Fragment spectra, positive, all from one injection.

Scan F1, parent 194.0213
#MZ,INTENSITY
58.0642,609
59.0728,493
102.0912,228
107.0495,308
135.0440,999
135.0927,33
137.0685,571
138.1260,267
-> Small ions: 58.0642 C3H8N+. tR 1390 s.

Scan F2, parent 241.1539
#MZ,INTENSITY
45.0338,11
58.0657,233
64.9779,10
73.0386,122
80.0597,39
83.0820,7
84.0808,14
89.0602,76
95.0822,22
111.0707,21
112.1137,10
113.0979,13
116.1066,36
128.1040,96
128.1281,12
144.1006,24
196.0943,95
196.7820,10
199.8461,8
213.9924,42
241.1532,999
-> Ion formula probably C12H21N2O3+. This spectrum alone may not be enough to confirm it. Confidence 0.57. tR 1411 s.
Annotated peaks: m/z 45.0338 C2H5O+ (loss of C10H16N2O2); m/z 58.0657 C3H8N+ (loss of C9H13NO3); m/z 73.0386 C2H5N2O+ (loss of C10H16O2); m/z 84.0808 C5H10N+ (loss of C7H11NO3); m/z 116.1066 C6H14NO+ (loss of C6H7NO2); m/z 241.1532 precursor

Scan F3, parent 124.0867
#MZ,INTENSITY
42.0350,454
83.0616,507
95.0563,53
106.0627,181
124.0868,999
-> The ion is C6H10N3+. This scan alone may not settle the call. tR 1432 s.

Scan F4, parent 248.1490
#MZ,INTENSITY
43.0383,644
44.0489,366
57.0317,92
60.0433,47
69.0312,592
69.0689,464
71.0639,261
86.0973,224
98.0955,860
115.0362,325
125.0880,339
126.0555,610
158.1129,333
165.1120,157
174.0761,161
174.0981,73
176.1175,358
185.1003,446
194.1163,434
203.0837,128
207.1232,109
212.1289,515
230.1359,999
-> Ion formula probably C11H22NO5+. tR 1590 s.

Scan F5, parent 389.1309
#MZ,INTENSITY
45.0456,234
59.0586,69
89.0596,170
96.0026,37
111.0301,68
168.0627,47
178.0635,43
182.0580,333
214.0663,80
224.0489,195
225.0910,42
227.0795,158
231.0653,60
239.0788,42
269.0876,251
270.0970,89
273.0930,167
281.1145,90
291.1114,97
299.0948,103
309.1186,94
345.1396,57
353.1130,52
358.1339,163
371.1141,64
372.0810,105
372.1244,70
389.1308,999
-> [M+Na]+ of C17H22N2O7; a weak lead is 1-beta-D-Glucopyranosyl-L-tryptophan, NC(Cc1cn(C2OC(CO)C(O)C(O)C2O)c2ccccc12)C(=O)O or something close to it. Another ion of the same compound would help confirm this. Confidence 0.67. tR 1621 s.
Annotated peaks: m/z 89.0596 C4H9O2+; m/z 168.0627 C6H11NNaO3+; m/z 178.0635 C11H9NNa+; m/z 182.0580 C10H9NNaO+; m/z 225.0910 C15H13O2+ (loss of C2H9N2NaO5); m/z 227.0795 C11H12N2NaO2+ (loss of C6H10O5); m/z 231.0653 C13H11O4+ (loss of C4H11N2NaO3); m/z 239.0788 C12H12N2NaO2+ (loss of C5H10O5); m/z 270.0970 C12H16NO6+ (loss of C5H6NNaO); m/z 273.0930 C10H18NaO7+ (loss of C7H4N2); m/z 345.1396 C16H22N2NaO5+ (loss of CO2); m/z 389.1308 precursor

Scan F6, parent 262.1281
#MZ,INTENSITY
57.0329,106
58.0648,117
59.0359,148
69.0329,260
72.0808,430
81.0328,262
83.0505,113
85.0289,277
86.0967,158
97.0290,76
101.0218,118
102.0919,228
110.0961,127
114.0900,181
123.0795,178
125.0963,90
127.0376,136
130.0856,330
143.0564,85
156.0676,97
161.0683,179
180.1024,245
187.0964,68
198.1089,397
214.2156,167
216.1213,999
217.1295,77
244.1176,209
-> The ion is C11H20NO6+. Confidence 1.00. tR 1628 s.
Chance of each structure for C11H21NO7 [M+H-H2O]+: N-(1-Deoxy-1-fructosyl)valine, CC(C)C(NCC1(O)OC(CO)C(O)C1O)C(=O)O 0.15; CC(C)C(NCC(=O)C(O)C(O)C(O)CO)C(=O)O 0.10; N-(1-deoxy-fructopyranos-1-yl)-valine betaine, CC(C)C(NCC1(O)OCC(O)C(O)C1O)C(=O)O 0.04; something else 0.71
Annotated peaks: m/z 57.0329 C3H5O+; m/z 58.0648 C3H8N+; m/z 69.0329 C4H5O+ (loss of C7H15NO5); m/z 72.0808 C4H10N+ (loss of C7H10O6); m/z 81.0328 C5H5O+ (loss of C6H15NO5); m/z 85.0289 C4H5O2+ (loss of C7H15NO4); m/z 86.0967 C5H12N+ (loss of C6H8O6); m/z 97.0290 C5H5O2+ (loss of C6H15NO4); m/z 102.0919 C5H12NO+ (loss of C6H8O5); m/z 110.0961 C7H12N+ (loss of C4H8O6); m/z 123.0795 C8H11O+ (loss of C3H9NO5); m/z 125.0963 C8H13O+ (loss of C3H7NO5); m/z 130.0856 C6H12NO2+ (loss of C5H8O4); m/z 180.1024 C10H14NO2+ (loss of CH6O4); m/z 187.0964 C9H15O4+ (loss of C2H5NO2); m/z 244.1176 C11H18NO5+ (loss of H2O)

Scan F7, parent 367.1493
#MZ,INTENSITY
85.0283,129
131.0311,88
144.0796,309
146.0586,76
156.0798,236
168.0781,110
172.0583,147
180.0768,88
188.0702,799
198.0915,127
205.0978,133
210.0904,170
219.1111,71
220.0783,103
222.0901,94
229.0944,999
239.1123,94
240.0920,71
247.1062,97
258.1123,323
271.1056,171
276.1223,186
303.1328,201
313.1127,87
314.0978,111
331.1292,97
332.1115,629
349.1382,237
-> [M+H]+ of C17H22N2O7; probably 1-beta-D-Glucopyranosyl-L-tryptophan, NC(Cc1cn(C2OC(CO)C(O)C(O)C2O)c2ccccc12)C(=O)O or a near isomer. Confidence 0.81. tR 1630 s.
Chance of each structure for C17H22N2O7 [M+H]+: Tryptophan 2-C-mannoside, NC(Cc1c(C2OC(CO)C(O)C(O)C2O)[nH]c2ccccc12)C(=O)O 0.30; 1-beta-D-Glucopyranosyl-L-tryptophan, NC(Cc1cn(C2OC(CO)C(O)C(O)C2O)c2ccccc12)C(=O)O 0.22; O=C(O)C1Cc2c([nH]c3ccccc23)C(C(O)C(O)C(O)C(O)CO)N1 0.03; something else 0.45
Annotated peaks: m/z 85.0283 C4H5O2+; m/z 144.0796 C10H10N+; m/z 156.0798 C11H10N+; m/z 168.0781 C9H12O3+•; m/z 188.0702 C11H10NO2+ (loss of C6H13NO5); m/z 198.0915 C13H12NO+ (loss of C4H11NO6); m/z 205.0978 C11H13N2O2+ (loss of C6H10O5); m/z 210.0904 C14H12NO+ (loss of C3H11NO6); m/z 222.0901 C15H12NO+ (loss of C2H11NO6); m/z 229.0944 C10H15NO5+•; m/z 239.1123 C9H19O7+ (loss of C8H4N2); m/z 247.1062 C13H15N2O3+ (loss of C4H8O4); m/z 258.1123 C15H16NO3+ (loss of C2H7NO4); m/z 271.1056 C12H17NO6+•; m/z 276.1223 C15H18NO4+ (loss of C2H5NO3); m/z 303.1328 C16H19N2O4+ (loss of CH2O2 + H2O); m/z 331.1292 C17H19N2O5+ (loss of 2 H2O); m/z 332.1115 C17H18NO6+ (loss of H2O + NH3); m/z 349.1382 C17H21N2O6+ (loss of H2O)

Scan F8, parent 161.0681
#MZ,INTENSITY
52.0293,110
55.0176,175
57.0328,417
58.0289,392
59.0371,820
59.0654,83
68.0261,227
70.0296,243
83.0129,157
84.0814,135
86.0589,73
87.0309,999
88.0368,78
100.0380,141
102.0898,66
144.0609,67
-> Small ions: 84.0814 C5H10N+, 70.0296 C3H4NO+, 58.0289 C2H4NO+, 57.0328 C3H5O+, 55.0176 C3H3O+. tR 1756 s.

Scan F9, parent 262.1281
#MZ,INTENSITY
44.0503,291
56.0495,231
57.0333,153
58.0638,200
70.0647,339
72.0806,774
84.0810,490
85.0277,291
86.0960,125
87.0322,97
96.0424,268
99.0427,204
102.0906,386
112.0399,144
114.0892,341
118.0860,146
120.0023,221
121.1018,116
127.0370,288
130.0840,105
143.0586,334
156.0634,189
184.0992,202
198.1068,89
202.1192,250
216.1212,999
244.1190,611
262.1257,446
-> Ion formula probably C11H20NO6+. Confidence 0.57. tR 1832 s.
Annotated peaks: m/z 44.0503 C2H6N+; m/z 56.0495 C3H6N+; m/z 57.0333 C3H5O+; m/z 70.0647 C4H8N+ (loss of C7H12O6); m/z 72.0806 C4H10N+ (loss of C7H10O6); m/z 84.0810 C5H10N+ (loss of C6H10O6); m/z 85.0277 C4H5O2+ (loss of C7H15NO4); m/z 86.0960 C5H12N+ (loss of C6H8O6); m/z 102.0906 C5H12NO+ (loss of C6H8O5); m/z 112.0399 C5H6NO2+ (loss of C6H14O4); m/z 118.0860 C5H12NO2+ (loss of C6H8O4); m/z 121.1018 C9H13+ (loss of C2H7NO6); m/z 244.1190 C11H18NO5+ (loss of H2O); m/z 262.1257 precursor

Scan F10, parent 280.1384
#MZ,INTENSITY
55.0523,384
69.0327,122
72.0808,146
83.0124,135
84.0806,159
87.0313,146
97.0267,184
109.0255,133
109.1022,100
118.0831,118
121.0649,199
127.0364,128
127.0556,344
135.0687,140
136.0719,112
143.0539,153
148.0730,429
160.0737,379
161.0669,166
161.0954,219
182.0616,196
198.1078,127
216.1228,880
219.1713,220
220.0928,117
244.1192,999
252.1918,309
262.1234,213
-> Ion formula probably C11H22NO7+. Another ion of the same compound would help confirm this. Confidence 0.51. tR 1863 s.
Annotated peaks: m/z 69.0327 C4H5O+; m/z 72.0808 C4H10N+; m/z 83.0124 C4H3O2+ (loss of C7H19NO5); m/z 84.0806 C5H10N+ (loss of C6H12O7); m/z 109.1022 C8H13+ (loss of C3H9NO7); m/z 121.0649 C8H9O+ (loss of C3H13NO6); m/z 135.0687 C8H9NO+•; m/z 216.1228 C10H18NO4+ (loss of CH2O2 + H2O); m/z 244.1192 C11H18NO5+ (loss of 2 H2O)

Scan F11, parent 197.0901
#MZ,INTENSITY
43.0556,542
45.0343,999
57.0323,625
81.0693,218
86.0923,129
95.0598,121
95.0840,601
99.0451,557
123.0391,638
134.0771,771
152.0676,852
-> Neutral losses: CH3NO to 152.0676. Small ions: 95.0598 C5H7N2+, 81.0693 C6H9+, 45.0343 C2H5O+. tR 1892 s.

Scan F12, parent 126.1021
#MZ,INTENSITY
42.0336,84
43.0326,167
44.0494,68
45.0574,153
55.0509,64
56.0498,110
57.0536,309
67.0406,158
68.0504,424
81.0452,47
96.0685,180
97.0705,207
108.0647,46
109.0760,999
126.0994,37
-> [M+H]+ of C6H11N3; a weak lead is 1-Methylhistamine, Cn1cnc(CCN)c1 or something close to it. Confidence 0.60. tR 1946 s.
Chance of each structure for C6H11N3 [M+H]+: 1-Methylhistamine, Cn1cnc(CCN)c1 0.39; 4-Methylhistamine, Cc1[nH]cnc1CCN 0.10; 2-(2-methyl-1H-imidazol-5-yl)ethanamine, Cc1ncc(CCN)[nH]1 0.05; something else 0.46
Annotated peaks: m/z 42.0336 C2H4N+ (loss of C4H8N2); m/z 44.0494 C2H6N+ (loss of C4H6N2); m/z 56.0498 C3H6N+ (loss of C3H6N2); m/z 68.0504 C4H6N+ (loss of C2H6N2); m/z 81.0452 C4H5N2+ (loss of C2H7N); m/z 109.0760 C6H9N2+ (loss of NH3)

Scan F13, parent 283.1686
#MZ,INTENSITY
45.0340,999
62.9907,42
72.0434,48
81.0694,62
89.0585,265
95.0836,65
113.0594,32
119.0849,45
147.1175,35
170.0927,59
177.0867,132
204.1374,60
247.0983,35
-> Likely formula C19H22O2 ([M+H]+, ion C19H23O2+). Confidence 0.76. tR 1993 s.
Annotated peaks: m/z 45.0340 C2H5O+; m/z 81.0694 C6H9+; m/z 119.0849 C9H11+ (loss of C10H12O2)

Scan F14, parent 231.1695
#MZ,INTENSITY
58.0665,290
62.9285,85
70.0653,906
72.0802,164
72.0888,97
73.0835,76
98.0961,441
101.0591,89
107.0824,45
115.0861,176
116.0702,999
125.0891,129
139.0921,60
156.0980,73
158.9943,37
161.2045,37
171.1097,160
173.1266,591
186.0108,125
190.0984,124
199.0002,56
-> Ion formula probably C11H23N2O3+. This spectrum alone may not be enough to confirm it. Confidence 0.78. tR 2024 s.
Annotated peaks: m/z 70.0653 C4H8N+ (loss of C7H15NO3); m/z 72.0802 C4H10N+ (loss of C7H13NO3); m/z 98.0961 C6H12N+ (loss of C5H11NO3); m/z 101.0591 C5H9O2+ (loss of C6H14N2O); m/z 107.0824 C3H11N2O2+ (loss of C8H12O); m/z 115.0861 C5H11N2O+ (loss of C6H12O2); m/z 116.0702 C5H10NO2+ (loss of C6H13NO)

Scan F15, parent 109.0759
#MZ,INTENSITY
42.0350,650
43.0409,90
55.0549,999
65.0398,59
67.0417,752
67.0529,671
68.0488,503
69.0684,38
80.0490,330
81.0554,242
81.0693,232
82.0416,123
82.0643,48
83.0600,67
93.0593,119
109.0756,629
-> The ion is C6H9N2+. This scan alone may not settle the call. Confidence 0.98. tR 2033 s.
Annotated peaks: m/z 55.0549 C4H7+ (loss of C2H2N2); m/z 68.0488 C4H6N+ (loss of C2H3N); m/z 80.0490 C5H6N+ (loss of CH3N); m/z 82.0643 C5H8N+ (loss of HCN); m/z 83.0600 C4H7N2+ (loss of C2H2); m/z 109.0756 precursor

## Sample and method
Source: Homo sapiens
Mass spectrometer: 6545 Q-TOF LC/MS
Sample: dose: 12 uL injection
Data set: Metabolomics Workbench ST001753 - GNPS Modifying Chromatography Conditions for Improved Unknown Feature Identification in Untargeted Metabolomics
